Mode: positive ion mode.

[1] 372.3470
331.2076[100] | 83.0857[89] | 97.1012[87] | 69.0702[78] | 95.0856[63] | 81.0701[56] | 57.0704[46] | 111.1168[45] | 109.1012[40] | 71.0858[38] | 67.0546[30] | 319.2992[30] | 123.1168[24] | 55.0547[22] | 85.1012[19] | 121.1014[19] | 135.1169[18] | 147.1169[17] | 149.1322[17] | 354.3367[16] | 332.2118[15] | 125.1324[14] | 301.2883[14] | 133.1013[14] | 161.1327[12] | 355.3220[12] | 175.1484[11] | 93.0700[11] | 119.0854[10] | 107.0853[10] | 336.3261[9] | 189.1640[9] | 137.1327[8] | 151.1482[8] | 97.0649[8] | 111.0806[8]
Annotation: The ion is C22H46NO3+. Observed at 6.6 min.
Peak formulas, by exact mass: 355.3220 C22H43O3+ (loss of NH3); 354.3367 C22H44NO2+ (loss of H2O); 336.3261 C22H42NO+ (loss of 2 H2O); 319.2992 C22H39O+ (loss of 2 H2O + NH3); 301.2883 C22H37+ (loss of H9NO3); 189.1640 C14H21+; 175.1484 C13H19+; 161.1327 C12H17+; 151.1482 C11H19+; 149.1322 C11H17+; 147.1169 C11H15+; 137.1327 C10H17+; 135.1169 C10H15+; 133.1013 C10H13+; 125.1324 C9H17+; 123.1168 C9H15+; 121.1014 C9H13+; 119.0854 C9H11+; 111.1168 C8H15+; 111.0806 C7H11O+; 109.1012 C8H13+; 107.0853 C8H11+; 97.1012 C7H13+; 97.0649 C6H9O+; 95.0856 C7H11+; 93.0700 C7H9+; 85.1012 C6H13+; 83.0857 C6H11+; 81.0701 C6H9+; 71.0858 C5H11+; 69.0702 C5H9+; 67.0546 C5H7+; 57.0704 C4H9+; 55.0547 C4H7+

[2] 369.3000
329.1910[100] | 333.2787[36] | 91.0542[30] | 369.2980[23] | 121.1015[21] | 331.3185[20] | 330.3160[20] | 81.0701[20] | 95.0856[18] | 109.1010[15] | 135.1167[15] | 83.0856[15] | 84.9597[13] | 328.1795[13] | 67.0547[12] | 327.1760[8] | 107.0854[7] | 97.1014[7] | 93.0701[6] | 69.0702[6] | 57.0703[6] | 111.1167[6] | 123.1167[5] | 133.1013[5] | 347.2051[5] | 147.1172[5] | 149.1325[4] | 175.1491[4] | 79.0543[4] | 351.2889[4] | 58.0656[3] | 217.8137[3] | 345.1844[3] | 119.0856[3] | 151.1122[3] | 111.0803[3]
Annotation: Best ion formula, uncertain: C22H41O4+. Observed at 6.7 min.
Peak formulas, by exact mass: 369.2980 precursor; 333.2787 C22H37O2+ (loss of 2 H2O); 147.1172 C11H15+; 135.1167 C10H15+; 133.1013 C10H13+; 123.1167 C9H15+; 121.1015 C9H13+; 111.1167 C8H15+; 109.1010 C8H13+; 107.0854 C8H11+; 97.1014 C7H13+; 95.0856 C7H11+; 93.0701 C7H9+; 91.0542 C7H7+; 83.0856 C6H11+; 81.0701 C6H9+; 69.0702 C5H9+; 67.0547 C5H7+; 57.0703 C4H9+

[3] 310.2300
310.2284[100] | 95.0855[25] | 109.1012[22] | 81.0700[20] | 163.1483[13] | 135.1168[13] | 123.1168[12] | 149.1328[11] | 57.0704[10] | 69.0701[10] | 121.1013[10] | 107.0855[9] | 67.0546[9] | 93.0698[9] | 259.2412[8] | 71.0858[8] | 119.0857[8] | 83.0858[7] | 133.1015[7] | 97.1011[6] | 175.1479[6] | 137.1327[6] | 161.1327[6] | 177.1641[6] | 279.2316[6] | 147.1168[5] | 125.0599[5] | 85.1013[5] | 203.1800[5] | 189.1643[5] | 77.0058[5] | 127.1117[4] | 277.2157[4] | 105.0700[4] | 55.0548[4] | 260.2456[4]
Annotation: By mass alone: 163.1483 C12H19+, 161.1327 C12H17+, 149.1328 C11H17+, 147.1168 C11H15+, 137.1327 C10H17+, 135.1168 C10H15+, 133.1015 C10H13+, 123.1168 C9H15+, 121.1013 C9H13+, 119.0857 C9H11+, 109.1012 C8H13+, 107.0855 C8H11+, 105.0700 C8H9+, 97.1011 C7H13+, 95.0855 C7H11+, 93.0698 C7H9+, 85.1013 C6H13+, 83.0858 C6H11+, 81.0700 C6H9+, 71.0858 C5H11+, 69.0701 C5H9+, 67.0546 C5H7+, 57.0704 C4H9+, 55.0548 C4H7+. Observed at 6.7 min.

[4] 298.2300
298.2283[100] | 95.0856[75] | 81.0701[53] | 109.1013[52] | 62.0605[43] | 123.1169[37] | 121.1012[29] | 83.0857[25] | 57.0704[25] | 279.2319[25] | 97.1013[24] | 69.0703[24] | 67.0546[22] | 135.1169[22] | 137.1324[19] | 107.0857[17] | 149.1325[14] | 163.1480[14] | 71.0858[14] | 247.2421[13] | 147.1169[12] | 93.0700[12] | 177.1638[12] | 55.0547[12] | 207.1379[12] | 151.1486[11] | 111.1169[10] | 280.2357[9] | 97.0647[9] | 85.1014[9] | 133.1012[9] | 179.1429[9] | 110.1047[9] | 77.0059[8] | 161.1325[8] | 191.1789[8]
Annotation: By mass alone: 163.1480 C12H19+, 151.1486 C11H19+, 149.1325 C11H17+, 137.1324 C10H17+, 135.1169 C10H15+, 123.1169 C9H15+, 121.1012 C9H13+, 111.1169 C8H15+, 109.1013 C8H13+, 107.0857 C8H11+, 97.1013 C7H13+, 97.0647 C6H9O+, 95.0856 C7H11+, 93.0700 C7H9+, 85.1014 C6H13+, 83.0857 C6H11+, 81.0701 C6H9+, 71.0858 C5H11+, 69.0703 C5H9+, 67.0546 C5H7+, 62.0605 C2H8NO+, 57.0704 C4H9+, 55.0547 C4H7+. Observed at 6.7 min.

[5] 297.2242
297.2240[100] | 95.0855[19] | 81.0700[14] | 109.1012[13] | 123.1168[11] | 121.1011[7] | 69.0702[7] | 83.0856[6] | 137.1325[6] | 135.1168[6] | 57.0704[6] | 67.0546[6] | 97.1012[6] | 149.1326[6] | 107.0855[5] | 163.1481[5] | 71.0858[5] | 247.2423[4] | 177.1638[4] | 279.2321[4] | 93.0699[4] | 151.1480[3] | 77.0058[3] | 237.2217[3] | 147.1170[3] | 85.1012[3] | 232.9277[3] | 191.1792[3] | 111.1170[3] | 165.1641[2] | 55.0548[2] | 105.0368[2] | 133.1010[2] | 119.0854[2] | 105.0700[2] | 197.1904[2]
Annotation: By mass alone: 165.1641 C12H21+, 163.1481 C12H19+, 151.1480 C11H19+, 149.1326 C11H17+, 137.1325 C10H17+, 135.1168 C10H15+, 123.1168 C9H15+, 121.1011 C9H13+, 111.1170 C8H15+, 109.1012 C8H13+, 107.0855 C8H11+, 97.1012 C7H13+, 95.0855 C7H11+, 93.0699 C7H9+, 85.1012 C6H13+, 83.0856 C6H11+, 81.0700 C6H9+, 71.0858 C5H11+, 69.0702 C5H9+, 67.0546 C5H7+, 57.0704 C4H9+, 55.0548 C4H7+. Formula candidates: C18H33OS+ 0.36. Observed at 6.7 min.

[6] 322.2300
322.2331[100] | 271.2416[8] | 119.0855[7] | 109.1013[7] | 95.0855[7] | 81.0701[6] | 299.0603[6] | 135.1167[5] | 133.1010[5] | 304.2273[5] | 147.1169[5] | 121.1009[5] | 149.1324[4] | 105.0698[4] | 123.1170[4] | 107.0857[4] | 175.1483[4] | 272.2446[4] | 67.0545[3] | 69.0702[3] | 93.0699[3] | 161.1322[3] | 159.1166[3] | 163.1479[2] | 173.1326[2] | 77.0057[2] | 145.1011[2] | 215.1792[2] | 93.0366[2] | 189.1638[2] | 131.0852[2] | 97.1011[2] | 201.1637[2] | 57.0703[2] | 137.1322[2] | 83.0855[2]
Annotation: By mass alone: 173.1326 C13H17+, 163.1479 C12H19+, 161.1322 C12H17+, 159.1166 C12H15+, 149.1324 C11H17+, 147.1169 C11H15+, 145.1011 C11H13+, 137.1322 C10H17+, 135.1167 C10H15+, 133.1010 C10H13+, 131.0852 C10H11+, 123.1170 C9H15+, 121.1009 C9H13+, 119.0855 C9H11+, 109.1013 C8H13+, 107.0857 C8H11+, 105.0698 C8H9+, 97.1011 C7H13+, 95.0855 C7H11+, 93.0699 C7H9+, 83.0855 C6H11+, 81.0701 C6H9+, 69.0702 C5H9+, 67.0545 C5H7+, 57.0703 C4H9+. Observed at 6.8 min.

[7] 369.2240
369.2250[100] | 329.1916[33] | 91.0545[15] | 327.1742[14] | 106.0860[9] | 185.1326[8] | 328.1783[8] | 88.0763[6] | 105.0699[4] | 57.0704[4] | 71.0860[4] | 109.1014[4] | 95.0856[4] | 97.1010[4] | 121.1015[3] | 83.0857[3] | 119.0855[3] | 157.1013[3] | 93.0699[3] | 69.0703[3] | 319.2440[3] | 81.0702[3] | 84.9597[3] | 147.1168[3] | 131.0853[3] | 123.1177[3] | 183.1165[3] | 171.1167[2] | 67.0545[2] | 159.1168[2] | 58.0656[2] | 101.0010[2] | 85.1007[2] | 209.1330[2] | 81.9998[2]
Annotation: By mass alone: 171.1167 C13H15+, 159.1168 C12H15+, 157.1013 C12H13+, 147.1168 C11H15+, 131.0853 C10H11+, 121.1015 C9H13+, 119.0855 C9H11+, 109.1014 C8H13+, 106.0860 C4H12NO2+, 105.0699 C8H9+, 97.1010 C7H13+, 95.0856 C7H11+, 93.0699 C7H9+, 91.0545 C7H7+, 88.0763 C4H10NO+, 85.1007 C6H13+, 83.0857 C6H11+, 81.0702 C6H9+, 71.0860 C5H11+, 69.0703 C5H9+, 67.0545 C5H7+, 58.0656 C3H8N+, 57.0704 C4H9+. Commonly read as 91.0545 (benzyl or tropylium), though other structures fit. Observed at 6.9 min.

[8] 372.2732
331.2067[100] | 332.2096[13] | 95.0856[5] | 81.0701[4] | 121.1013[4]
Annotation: The ion is C20H38NO5+. A better scan would help confirm this. Much of the strong signal is not assigned to this ion. Observed at 6.9 min.

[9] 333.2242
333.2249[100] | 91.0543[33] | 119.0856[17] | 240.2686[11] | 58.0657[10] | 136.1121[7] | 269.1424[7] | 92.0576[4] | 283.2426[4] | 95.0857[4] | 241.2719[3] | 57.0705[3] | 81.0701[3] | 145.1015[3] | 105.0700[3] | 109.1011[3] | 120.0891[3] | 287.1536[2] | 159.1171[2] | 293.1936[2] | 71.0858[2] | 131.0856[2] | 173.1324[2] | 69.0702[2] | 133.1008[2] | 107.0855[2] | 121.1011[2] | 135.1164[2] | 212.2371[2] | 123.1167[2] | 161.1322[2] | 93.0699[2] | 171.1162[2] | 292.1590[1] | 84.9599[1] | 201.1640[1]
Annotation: By mass alone: 173.1324 C13H17+, 161.1322 C12H17+, 159.1171 C12H15+, 145.1015 C11H13+, 136.1121 C9H14N+, 135.1164 C10H15+, 133.1008 C10H13+, 131.0856 C10H11+, 123.1167 C9H15+, 121.1011 C9H13+, 119.0856 C9H11+, 109.1011 C8H13+, 107.0855 C8H11+, 105.0700 C8H9+, 95.0857 C7H11+, 91.0543 C7H7+, 81.0701 C6H9+, 71.0858 C5H11+, 69.0702 C5H9+, 58.0657 C3H8N+, 57.0705 C4H9+. Commonly read as 91.0543 (benzyl or tropylium), though other structures fit. Observed at 6.9 min.

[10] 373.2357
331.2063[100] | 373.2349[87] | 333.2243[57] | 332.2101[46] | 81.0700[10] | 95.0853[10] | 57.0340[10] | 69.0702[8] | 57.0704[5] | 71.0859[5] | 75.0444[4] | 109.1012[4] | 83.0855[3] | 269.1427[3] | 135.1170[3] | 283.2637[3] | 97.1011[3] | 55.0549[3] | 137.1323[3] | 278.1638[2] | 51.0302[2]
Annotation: By mass alone: 95.0853 C7H11+, 81.0700 C6H9+, 69.0702 C5H9+, 57.0340 C3H5O+. Observed at 6.9 min.

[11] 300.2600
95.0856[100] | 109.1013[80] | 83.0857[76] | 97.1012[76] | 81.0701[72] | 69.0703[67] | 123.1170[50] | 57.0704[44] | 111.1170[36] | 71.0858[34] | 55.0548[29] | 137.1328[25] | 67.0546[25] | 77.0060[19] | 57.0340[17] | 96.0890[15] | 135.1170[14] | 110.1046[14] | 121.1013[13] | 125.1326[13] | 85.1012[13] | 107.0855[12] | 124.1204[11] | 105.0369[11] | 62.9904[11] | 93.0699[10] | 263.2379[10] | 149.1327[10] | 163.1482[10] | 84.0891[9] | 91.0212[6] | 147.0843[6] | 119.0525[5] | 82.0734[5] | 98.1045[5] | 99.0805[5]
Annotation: By mass alone: 97.1012 C7H13+, 95.0856 C7H11+, 93.0699 C7H9+, 85.1012 C6H13+, 83.0857 C6H11+, 81.0701 C6H9+, 71.0858 C5H11+, 69.0703 C5H9+, 67.0546 C5H7+, 57.0704 C4H9+, 57.0340 C3H5O+, 55.0548 C4H7+. Observed at 7.0 min.

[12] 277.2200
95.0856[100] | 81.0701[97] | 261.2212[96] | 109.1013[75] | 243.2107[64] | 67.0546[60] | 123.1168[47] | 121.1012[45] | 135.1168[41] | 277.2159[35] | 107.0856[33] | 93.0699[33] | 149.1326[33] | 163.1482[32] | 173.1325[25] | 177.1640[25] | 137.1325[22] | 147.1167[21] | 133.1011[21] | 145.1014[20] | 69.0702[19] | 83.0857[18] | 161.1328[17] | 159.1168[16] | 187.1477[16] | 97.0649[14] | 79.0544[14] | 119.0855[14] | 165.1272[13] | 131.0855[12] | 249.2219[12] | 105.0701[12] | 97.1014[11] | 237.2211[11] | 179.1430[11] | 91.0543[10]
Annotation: By mass alone: 69.0702 C5H9+, 67.0546 C5H7+. Observed at 7.0 min.

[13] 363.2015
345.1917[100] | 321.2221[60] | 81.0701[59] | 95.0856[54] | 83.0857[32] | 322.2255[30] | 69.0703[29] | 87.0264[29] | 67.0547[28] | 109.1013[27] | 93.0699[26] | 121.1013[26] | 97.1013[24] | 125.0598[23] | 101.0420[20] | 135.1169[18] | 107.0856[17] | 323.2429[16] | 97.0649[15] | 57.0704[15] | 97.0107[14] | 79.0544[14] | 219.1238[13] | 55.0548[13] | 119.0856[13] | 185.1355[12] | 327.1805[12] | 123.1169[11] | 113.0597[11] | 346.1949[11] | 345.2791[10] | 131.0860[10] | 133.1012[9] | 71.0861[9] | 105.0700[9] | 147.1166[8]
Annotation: Mass differences fit H2O to 345.1917, 2 H2O to 327.1805. By mass alone: 147.1166 C11H15+, 135.1169 C10H15+, 133.1012 C10H13+, 131.0860 C10H11+, 125.0598 C7H9O2+, 123.1169 C9H15+, 121.1013 C9H13+, 119.0856 C9H11+, 113.0597 C6H9O2+, 109.1013 C8H13+, 107.0856 C8H11+, 105.0700 C8H9+, 97.1013 C7H13+, 97.0649 C6H9O+, 95.0856 C7H11+, 93.0699 C7H9+, 83.0857 C6H11+, 81.0701 C6H9+, 79.0544 C6H7+, 71.0861 C5H11+, 69.0703 C5H9+, 67.0547 C5H7+, 57.0704 C4H9+, 55.0548 C4H7+. Observed at 7.1 min.

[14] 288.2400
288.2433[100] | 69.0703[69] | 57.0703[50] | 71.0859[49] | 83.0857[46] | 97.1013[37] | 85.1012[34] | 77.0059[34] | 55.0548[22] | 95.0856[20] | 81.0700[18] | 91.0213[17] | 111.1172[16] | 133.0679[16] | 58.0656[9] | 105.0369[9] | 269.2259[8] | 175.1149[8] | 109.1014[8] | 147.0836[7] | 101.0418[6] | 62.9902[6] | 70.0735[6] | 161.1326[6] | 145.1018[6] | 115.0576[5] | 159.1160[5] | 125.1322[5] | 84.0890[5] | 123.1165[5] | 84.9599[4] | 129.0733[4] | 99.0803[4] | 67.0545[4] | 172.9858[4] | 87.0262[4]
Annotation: By mass alone: 125.1322 C9H17+, 123.1165 C9H15+, 111.1172 C8H15+, 109.1014 C8H13+, 97.1013 C7H13+, 95.0856 C7H11+, 85.1012 C6H13+, 83.0857 C6H11+, 81.0700 C6H9+, 71.0859 C5H11+, 69.0703 C5H9+, 67.0545 C5H7+, 58.0656 C3H8N+, 57.0703 C4H9+, 55.0548 C4H7+. Observed at 7.1 min.

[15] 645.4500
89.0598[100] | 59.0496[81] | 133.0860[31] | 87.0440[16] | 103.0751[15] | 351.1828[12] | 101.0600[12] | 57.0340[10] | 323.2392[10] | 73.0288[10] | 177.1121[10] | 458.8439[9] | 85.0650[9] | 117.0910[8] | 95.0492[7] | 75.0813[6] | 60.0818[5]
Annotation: By mass alone: 133.0860 C6H13O3+, 117.0910 C6H13O2+, 103.0751 C5H11O2+, 101.0600 C5H9O2+, 95.0492 C6H7O+, 89.0598 C4H9O2+, 87.0440 C4H7O2+, 85.0650 C5H9O+, 73.0288 C3H5O2+, 59.0496 C3H7O+, 57.0340 C3H5O+. Commonly read as 133.0860 (polyethylene glycol unit), 89.0598 (polyethylene glycol unit), though other structures fit. Observed at 7.2 min.

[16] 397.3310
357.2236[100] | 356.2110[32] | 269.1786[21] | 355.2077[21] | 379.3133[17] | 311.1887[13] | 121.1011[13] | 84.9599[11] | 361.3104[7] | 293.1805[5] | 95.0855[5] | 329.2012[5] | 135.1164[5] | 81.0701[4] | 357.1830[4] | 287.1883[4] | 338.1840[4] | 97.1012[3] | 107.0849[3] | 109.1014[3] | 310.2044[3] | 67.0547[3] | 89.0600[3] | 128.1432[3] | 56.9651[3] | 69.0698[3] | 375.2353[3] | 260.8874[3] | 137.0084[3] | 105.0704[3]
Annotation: Best ion formula, uncertain: C24H45O4+. Much of the strong signal is not assigned to this ion. Observed at 7.2 min.

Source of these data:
Organism or sample type: Mus musculus
Mass spectrometer: Q Exactive
Study design: Mouse serum metabolomics comparing sleep-deprived mice with controls. Serum was collected at necropsy and analysed by untargeted LC-MS/MS in positive mode.
Strain: C57BL/6N
Extract: methanol-water (4:1)
Method: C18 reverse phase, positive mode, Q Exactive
Material: serum
Treatment: sleep deprivation
Project: ONR Primary - plasma
